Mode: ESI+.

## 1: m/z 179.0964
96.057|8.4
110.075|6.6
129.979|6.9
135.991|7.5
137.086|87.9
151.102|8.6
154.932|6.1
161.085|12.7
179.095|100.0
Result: Precursor loses H2O to 161.085, C2H2O to 137.086. Elutes at 2.9 min.

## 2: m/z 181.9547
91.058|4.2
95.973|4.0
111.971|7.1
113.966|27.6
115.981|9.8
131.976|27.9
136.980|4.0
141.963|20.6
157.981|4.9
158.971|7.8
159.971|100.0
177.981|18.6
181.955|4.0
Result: Reads as inorganic or metal-containing ion. (p = 0.80). Elutes at 0.8 min.

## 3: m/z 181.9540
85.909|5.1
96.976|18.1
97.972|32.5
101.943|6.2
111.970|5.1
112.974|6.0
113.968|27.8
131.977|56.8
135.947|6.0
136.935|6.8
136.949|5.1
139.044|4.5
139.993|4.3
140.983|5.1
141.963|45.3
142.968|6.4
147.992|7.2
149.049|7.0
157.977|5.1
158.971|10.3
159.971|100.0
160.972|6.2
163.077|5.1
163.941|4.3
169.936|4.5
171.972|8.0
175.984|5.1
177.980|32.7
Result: Reads as inorganic or metal-containing ion. (p = 0.80). Elutes at 0.8 min.

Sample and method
Species named by the depositors: Homo sapiens
MS platform: maXis
Study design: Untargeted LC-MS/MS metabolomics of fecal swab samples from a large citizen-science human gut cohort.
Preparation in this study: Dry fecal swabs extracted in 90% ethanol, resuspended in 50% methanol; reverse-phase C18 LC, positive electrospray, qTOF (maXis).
Study: AmericanGut3K dataset
Keywords: Fecal
